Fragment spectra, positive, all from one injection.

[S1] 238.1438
91.0565 43 C7H7+
94.0699 26
108.0816 42 C7H10N+
109.0664 87 C7H9O+
109.1032 24
110.0670 22
119.0838 43
121.0892 50
135.1043 36
136.1131 252 C9H14N+
137.0959 60 C9H13O+
148.0770 197 C9H10NO+ loss of C4H10O2
149.0831 23
150.1266 41
162.0914 23
178.1233 999 C11H16NO+ loss of C2H4O2
179.1251 89
238.1440 100 precursor
Interpretation: Likely formula C13H19NO3 ([M+H]+, ion C13H20NO3+). Confidence 0.86. Eluted at 297 s.

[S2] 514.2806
126.0217 585 C2H8NO3S+
159.1177 99 C12H15+
185.1327 96 C14H17+
197.1324 117 C15H17+
199.1479 157 C15H19+
208.0636 161
209.1336 104 C16H17+
227.1420 231 C16H19O+
253.1579 185 C18H21O+
307.2405 137 C23H31+
317.2242 354
318.2292 90
335.2354 999 C24H31O+
336.2375 295
353.2463 469 C24H33O2+
354.2492 154
371.2569 127 C24H35O3+
460.2489 370 C26H38NO4S+ loss of 3 H2O
461.2504 162
478.2593 411 C26H40NO5S+ loss of 2 H2O
479.2630 154
496.2716 101 C26H42NO6S+ loss of H2O
Interpretation: Composition C26H44NO7S+; not identified further. A better scan would help confirm this. Confidence 0.94. Eluted at 247 s.

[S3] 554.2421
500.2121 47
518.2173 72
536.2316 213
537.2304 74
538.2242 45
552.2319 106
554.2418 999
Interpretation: Precursor loses H2O to 536.2316, 3 H2O to 500.2121. No formula scored well. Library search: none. Eluted at 245 s.

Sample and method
Organism: Mus musculus
MS platform: impact
Sample: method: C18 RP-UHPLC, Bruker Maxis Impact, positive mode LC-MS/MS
